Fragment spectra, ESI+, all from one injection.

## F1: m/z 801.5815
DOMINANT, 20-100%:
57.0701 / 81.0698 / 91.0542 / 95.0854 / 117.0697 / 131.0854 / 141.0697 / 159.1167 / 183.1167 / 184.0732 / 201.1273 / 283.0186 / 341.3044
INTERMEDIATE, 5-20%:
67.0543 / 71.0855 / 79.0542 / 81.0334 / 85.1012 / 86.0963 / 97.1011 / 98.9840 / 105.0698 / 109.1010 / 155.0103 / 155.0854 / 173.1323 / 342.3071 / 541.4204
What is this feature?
Small ions: 159.1167 C12H15+, 141.0697 C11H9+, 131.0854 C10H11+, 117.0697 C9H9+, 95.0854 C7H11+, 91.0542 C7H7+, 81.0698 C6H9+, 57.0701 C4H9+. CE 27.5.

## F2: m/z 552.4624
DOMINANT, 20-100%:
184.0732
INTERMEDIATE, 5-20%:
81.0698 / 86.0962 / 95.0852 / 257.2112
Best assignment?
Small ions: 95.0852 C7H11+, 86.0962 C5H12N+, 81.0698 C6H9+. CE 27.5.

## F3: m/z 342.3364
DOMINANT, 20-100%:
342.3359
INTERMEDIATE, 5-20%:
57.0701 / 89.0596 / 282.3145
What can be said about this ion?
Neutral losses: C2H4O2 to 282.3145. Fragments: 282.3145 C19H40N+, 57.0701 C4H9+. Likely formula C21H43NO2 ([M+H]+, ion C21H44NO2+). CE 27.5.
Chance of each structure for C21H43NO2 [M+H]+: 0.20 3-(octadecylamino)propanoic acid, CCCCCCCCCCCCCCCCCCNCCC(=O)O | 0.07 3-[di(nonyl)amino]propanoic acid, CCCCCCCCCN(CCCCCCCCC)CCC(=O)O | 0.05 3-(16-methylheptadecylamino)propanoic acid, CC(C)CCCCCCCCCCCCCCCNCCC(=O)O | 0.68 none of these

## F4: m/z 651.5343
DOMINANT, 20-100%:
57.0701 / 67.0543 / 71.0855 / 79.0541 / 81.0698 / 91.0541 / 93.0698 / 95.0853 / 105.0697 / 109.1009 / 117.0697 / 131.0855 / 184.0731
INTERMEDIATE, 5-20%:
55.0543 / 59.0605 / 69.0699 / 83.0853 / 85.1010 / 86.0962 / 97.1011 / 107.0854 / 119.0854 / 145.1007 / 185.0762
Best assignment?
Small ions: 131.0855 C10H11+, 95.0853 C7H11+, 91.0541 C7H7+, 81.0698 C6H9+, 79.0541 C6H7+, 71.0855 C5H11+, 67.0543 C5H7+, 57.0701 C4H9+. CE 27.5.

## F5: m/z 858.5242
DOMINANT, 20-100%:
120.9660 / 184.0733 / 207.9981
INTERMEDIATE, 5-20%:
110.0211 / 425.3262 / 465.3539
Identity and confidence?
Likely formula C46H78NO10P ([M+Na]+, ion C46H78NNaO10P+). CE 27.5.

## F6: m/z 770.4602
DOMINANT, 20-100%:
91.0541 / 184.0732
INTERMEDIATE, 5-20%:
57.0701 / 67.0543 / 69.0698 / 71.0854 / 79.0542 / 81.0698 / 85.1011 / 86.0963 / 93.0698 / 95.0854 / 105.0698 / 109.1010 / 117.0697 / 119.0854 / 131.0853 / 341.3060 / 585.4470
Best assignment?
Small ions: 117.0697 C9H9+, 95.0854 C7H11+, 91.0541 C7H7+, 86.0963 C5H12N+, 81.0698 C6H9+, 79.0542 C6H7+, 67.0543 C5H7+, 57.0701 C4H9+. CE 27.5.

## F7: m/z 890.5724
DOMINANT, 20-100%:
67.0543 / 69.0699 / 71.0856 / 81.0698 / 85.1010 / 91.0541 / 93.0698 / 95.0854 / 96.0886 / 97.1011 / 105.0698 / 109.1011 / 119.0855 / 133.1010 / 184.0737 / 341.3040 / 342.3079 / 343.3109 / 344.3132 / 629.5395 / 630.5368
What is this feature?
Small ions: 119.0855 C9H11+, 95.0854 C7H11+, 93.0698 C7H9+, 91.0541 C7H7+, 85.1010 C6H13+, 81.0698 C6H9+, 71.0856 C5H11+, 67.0543 C5H7+. CE 27.5.

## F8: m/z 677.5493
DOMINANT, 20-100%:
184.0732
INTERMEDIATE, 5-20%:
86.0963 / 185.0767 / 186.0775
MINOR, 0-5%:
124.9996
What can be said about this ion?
Best ion formula, uncertain: C37H76N2O6P+. What was isolated is the M+2 isotope of that ion. CE 27.5.

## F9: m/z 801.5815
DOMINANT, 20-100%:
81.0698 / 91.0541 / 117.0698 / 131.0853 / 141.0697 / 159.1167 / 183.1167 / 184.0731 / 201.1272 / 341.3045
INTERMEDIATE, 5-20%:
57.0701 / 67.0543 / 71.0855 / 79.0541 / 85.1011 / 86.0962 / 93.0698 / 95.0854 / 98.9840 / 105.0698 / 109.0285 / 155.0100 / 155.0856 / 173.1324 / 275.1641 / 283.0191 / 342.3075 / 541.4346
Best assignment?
Small ions: 159.1167 C12H15+, 141.0697 C11H9+, 131.0853 C10H11+, 117.0698 C9H9+, 95.0854 C7H11+, 91.0541 C7H7+, 81.0698 C6H9+, 57.0701 C4H9+. CE 27.5.

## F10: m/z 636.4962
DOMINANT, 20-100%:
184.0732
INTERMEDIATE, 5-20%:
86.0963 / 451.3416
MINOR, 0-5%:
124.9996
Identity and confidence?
Tentatively the lipid LPC 26:0 (C34H70NO7P, [M+H]+). CE 27.5.

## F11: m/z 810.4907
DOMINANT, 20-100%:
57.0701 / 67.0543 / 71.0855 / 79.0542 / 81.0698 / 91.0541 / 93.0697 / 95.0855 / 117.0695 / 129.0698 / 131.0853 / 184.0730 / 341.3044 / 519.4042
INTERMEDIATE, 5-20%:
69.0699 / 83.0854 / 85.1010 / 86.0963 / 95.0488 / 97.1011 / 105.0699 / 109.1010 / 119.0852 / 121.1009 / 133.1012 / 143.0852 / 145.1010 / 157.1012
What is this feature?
Small ions: 131.0853 C10H11+, 95.0855 C7H11+, 91.0541 C7H7+, 81.0698 C6H9+, 79.0542 C6H7+, 71.0855 C5H11+, 67.0543 C5H7+, 57.0701 C4H9+. CE 27.5.

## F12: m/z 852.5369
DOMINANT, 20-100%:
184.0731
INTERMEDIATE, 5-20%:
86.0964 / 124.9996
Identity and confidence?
Main product ions: 124.9996 C2H6O4P+, 86.0964 C5H12N+. Best ion formula, uncertain: C46H79NO11P+. CE 27.5.

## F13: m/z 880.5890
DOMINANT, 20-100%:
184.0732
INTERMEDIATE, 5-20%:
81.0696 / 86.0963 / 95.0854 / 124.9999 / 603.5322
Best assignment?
Best ion formula, uncertain: C45H87NO13P+. Class: Glycerophospholipids. This scan alone may not settle the call. CE 27.5.

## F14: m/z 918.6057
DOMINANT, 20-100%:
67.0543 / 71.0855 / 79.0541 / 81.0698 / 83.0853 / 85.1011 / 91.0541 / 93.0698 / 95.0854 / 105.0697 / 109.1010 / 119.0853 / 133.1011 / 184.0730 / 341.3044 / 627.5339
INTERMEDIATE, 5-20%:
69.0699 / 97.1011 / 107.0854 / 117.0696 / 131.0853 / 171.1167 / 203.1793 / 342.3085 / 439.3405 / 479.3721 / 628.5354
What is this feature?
Best ion formula, uncertain: C48H89NO13P+. CE 27.5.

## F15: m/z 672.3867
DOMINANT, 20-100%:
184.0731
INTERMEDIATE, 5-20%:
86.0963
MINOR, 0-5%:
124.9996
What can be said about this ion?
Fragments: 124.9996 C2H6O4P+, 86.0963 C5H12N+. Tentatively the lipid PC 26:5;O2 (C34H58NO10P, [M+H]+). CE 27.5.

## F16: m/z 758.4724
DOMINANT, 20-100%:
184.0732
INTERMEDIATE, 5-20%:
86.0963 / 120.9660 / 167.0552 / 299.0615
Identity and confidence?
Best ion formula, uncertain: C41H70NNaO8P+. Class: Glycerophospholipids. CE 27.5.

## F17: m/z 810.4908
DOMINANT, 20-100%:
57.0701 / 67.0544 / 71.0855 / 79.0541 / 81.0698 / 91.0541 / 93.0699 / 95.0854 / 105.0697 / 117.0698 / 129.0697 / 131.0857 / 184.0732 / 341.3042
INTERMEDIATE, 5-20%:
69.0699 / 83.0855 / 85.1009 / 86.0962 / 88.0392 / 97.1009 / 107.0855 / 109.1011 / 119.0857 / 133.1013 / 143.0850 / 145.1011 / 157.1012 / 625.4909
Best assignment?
Small ions: 129.0697 C10H9+, 95.0854 C7H11+, 91.0541 C7H7+, 81.0698 C6H9+, 79.0541 C6H7+, 71.0855 C5H11+, 67.0544 C5H7+, 57.0701 C4H9+. CE 27.5.

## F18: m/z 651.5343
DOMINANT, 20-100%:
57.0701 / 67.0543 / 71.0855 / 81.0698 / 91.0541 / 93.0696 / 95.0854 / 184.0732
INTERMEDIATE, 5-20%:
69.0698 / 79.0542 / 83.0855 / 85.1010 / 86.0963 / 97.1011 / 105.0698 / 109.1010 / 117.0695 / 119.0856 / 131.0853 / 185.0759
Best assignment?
Small ions: 109.1010 C8H13+, 95.0854 C7H11+, 93.0696 C7H9+, 91.0541 C7H7+, 81.0698 C6H9+, 71.0855 C5H11+, 67.0543 C5H7+, 57.0701 C4H9+. CE 27.5.

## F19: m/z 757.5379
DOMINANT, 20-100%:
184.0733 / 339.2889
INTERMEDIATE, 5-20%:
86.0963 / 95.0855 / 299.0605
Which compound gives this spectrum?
Small ions: 95.0855 C7H11+, 86.0963 C5H12N+. CE 27.5.
